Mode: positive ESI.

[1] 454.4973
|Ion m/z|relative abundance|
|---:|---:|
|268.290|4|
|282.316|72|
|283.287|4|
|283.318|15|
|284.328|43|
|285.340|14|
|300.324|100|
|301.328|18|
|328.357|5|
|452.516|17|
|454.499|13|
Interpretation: Ion formula probably C30H64NO+. A better scan would help confirm this. Retention time: 628 s.

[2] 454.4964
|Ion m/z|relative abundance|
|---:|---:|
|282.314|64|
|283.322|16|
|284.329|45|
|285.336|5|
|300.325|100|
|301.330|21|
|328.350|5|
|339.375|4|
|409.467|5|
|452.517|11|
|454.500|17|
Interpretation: Ion formula probably C30H64NO+. A better scan would help confirm this. Retention time: 629 s.
Peak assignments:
282.314: C19H40N+
300.325: C19H42NO+
454.500: C30H64NO+ precursor

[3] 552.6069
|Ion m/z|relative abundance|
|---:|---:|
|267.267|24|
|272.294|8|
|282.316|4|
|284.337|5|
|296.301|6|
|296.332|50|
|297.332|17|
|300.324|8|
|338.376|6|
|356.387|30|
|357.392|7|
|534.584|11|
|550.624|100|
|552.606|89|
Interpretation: Ion formula probably C37H78NO+. Retention time: 630 s.

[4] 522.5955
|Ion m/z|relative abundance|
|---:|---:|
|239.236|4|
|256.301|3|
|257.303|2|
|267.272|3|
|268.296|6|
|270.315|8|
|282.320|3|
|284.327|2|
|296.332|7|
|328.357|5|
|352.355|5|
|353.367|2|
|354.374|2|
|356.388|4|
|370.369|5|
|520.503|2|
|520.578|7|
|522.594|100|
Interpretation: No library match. No confident formula. Retention time: 634 s.

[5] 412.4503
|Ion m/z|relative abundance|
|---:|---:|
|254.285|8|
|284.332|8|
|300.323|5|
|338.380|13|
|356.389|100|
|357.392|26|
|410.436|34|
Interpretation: Ion formula probably C27H58NO+. Retention time: 641 s.
Peak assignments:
254.285: C17H36N+
284.332: C19H42N+
338.380: C23H48N+ (C4H10O lost)
356.389: C23H50NO+ (C4H8 lost)

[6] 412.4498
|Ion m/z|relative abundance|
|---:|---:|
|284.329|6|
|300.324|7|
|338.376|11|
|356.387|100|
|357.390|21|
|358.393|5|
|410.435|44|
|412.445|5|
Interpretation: Ion formula probably C27H58NO+. A better scan would help confirm this. Retention time: 642 s.

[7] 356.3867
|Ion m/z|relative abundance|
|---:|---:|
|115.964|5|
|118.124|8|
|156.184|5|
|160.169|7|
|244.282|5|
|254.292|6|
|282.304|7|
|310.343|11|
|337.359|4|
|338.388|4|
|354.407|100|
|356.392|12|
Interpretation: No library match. No confident formula. By mass alone: 160.169 C9H22NO+, 118.124 C6H16NO+. Retention time: 648 s.

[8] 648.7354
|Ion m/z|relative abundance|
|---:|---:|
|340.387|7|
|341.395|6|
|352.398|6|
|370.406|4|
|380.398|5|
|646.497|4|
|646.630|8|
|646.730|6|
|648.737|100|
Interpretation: Ion formula probably C45H94N+. A better scan would help confirm this. Retention time: 652 s.

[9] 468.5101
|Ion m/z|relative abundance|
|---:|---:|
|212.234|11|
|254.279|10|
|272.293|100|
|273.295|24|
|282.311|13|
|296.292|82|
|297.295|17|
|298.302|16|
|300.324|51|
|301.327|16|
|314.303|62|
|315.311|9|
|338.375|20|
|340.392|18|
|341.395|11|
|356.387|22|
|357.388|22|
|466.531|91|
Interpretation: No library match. No confident formula. Retention time: 655 s.

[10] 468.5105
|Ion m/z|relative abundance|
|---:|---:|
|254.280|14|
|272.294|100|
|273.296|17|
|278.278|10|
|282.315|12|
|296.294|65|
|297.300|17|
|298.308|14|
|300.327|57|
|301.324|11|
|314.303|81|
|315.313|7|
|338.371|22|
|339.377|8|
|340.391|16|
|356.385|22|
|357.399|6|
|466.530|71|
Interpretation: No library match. No confident formula. Retention time: 657 s.

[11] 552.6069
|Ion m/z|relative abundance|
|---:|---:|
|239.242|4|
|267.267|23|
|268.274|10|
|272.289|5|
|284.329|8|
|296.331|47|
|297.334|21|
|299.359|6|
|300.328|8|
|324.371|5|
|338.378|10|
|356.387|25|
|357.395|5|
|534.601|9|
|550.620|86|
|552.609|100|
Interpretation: Ion formula probably C37H78NO+. Retention time: 662 s.

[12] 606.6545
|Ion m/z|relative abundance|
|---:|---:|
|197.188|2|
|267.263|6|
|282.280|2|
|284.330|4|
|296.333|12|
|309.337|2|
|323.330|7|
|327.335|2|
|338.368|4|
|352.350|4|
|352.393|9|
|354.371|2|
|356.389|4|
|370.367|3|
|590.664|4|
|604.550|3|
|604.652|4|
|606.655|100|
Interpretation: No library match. Ranked ion formulas (unconfirmed): C41H84NO+ (46% of fragment height). Retention time: 665 s.

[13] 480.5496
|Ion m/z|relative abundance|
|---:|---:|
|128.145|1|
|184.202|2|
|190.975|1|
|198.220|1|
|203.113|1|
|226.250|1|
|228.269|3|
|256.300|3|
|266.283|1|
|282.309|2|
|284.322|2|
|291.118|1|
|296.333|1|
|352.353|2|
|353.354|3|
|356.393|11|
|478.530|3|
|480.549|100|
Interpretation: Ion formula probably C33H70N+. Retention time: 667 s.

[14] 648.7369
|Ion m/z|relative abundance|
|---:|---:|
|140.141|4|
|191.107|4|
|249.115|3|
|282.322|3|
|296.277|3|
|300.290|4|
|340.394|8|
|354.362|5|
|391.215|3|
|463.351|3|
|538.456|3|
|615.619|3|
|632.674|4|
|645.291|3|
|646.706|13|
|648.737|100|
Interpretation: Ion formula probably C45H94N+. A better scan would help confirm this. Retention time: 668 s.

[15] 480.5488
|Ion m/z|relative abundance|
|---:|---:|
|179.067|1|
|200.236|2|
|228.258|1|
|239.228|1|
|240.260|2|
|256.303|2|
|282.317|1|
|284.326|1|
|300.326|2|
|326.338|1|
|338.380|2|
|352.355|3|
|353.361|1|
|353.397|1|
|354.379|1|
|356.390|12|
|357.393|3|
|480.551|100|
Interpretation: Ion formula probably C33H70N+. A better scan would help confirm this. Retention time: 668 s.

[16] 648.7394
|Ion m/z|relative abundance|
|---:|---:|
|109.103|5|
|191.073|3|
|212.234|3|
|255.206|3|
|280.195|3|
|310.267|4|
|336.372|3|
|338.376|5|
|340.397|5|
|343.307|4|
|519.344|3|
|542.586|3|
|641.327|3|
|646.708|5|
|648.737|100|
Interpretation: Ion formula probably C45H94N+. A better scan would help confirm this. Retention time: 669 s.

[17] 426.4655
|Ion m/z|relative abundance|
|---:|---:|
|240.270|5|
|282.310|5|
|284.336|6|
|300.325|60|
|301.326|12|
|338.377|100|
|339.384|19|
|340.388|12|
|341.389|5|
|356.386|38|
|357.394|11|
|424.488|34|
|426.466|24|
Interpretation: Ion formula probably C28H60NO+. A better scan would help confirm this. Retention time: 696 s.
Peak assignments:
240.270: C16H34N+
300.325: C19H42NO+
338.377: C23H48N+ (C5H12O lost)
426.466: C28H60NO+ precursor

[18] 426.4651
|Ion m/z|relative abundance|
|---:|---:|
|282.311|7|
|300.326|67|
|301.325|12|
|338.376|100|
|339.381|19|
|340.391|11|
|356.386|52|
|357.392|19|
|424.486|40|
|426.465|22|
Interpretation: Ion formula probably C28H60NO+. A better scan would help confirm this. Retention time: 697 s.

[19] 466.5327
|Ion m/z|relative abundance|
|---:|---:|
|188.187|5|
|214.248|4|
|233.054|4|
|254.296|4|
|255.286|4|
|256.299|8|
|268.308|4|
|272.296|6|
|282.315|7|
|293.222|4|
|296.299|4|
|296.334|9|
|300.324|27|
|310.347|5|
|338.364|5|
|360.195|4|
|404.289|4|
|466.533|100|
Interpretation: Ion formula probably C32H68N+. A better scan would help confirm this. Retention time: 704 s.

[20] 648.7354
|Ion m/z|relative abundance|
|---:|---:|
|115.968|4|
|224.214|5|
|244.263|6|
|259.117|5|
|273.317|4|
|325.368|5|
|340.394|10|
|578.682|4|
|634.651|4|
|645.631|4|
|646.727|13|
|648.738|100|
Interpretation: Ion formula probably C45H94N+. Retention time: 706 s.

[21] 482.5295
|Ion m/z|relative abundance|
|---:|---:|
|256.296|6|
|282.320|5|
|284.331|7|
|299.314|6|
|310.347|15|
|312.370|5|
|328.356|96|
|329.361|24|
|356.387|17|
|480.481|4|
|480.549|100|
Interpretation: Composition C32H68NO+; not identified further. A better scan would help confirm this. Retention time: 708 s.

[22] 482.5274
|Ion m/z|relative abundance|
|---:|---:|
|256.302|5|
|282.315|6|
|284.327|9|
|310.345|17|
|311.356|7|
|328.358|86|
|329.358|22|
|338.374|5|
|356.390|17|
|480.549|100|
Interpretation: Ion formula probably C32H68NO+. Retention time: 709 s.

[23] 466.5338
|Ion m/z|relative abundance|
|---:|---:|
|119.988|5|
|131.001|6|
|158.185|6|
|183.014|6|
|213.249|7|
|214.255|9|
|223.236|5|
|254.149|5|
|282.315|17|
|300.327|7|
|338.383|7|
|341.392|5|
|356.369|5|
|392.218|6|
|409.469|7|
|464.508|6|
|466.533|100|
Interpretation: Ion formula probably C32H68N+. Retention time: 711 s.

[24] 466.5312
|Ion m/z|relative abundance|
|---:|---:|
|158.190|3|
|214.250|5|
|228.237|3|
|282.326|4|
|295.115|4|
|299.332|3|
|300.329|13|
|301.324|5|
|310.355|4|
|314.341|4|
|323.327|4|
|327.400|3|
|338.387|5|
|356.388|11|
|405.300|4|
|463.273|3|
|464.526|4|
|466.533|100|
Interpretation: Ion formula probably C32H68N+. A better scan would help confirm this. Retention time: 712 s.

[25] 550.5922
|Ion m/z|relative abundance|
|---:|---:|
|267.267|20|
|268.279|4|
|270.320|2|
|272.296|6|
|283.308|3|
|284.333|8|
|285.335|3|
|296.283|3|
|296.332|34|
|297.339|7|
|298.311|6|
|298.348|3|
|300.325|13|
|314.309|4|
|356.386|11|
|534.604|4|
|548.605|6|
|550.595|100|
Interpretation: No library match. Ranked ion formulas (unconfirmed): C37H76NO+ (47% of fragment height). Top candidate: [M+H]+ of C37H75NO. Assuming C37H76NO+: fragment formulas: 300.325 C19H42NO+, 298.348 C20H44N+, 298.311 C19H40NO+, 296.332 C20H42N+, 272.296 C17H38NO+, 267.267 C18H35O+. Retention time: 715 s.

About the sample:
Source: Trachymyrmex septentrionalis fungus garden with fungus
Instrument: maXis
Study design: Fungus gardens of the ant Trachymyrmex septentrionalis colonized with the fungal strain JKS1884 were deconstructed into many sub-samples and extracted for metabolomics. The design maps chemistry across fungus garden pieces, with ants, blanks and standards as controls.
Method: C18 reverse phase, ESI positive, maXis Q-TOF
Extract: dichloromethane-methanol 2:1
Material: fungus garden
Strain: JKS1884
Study: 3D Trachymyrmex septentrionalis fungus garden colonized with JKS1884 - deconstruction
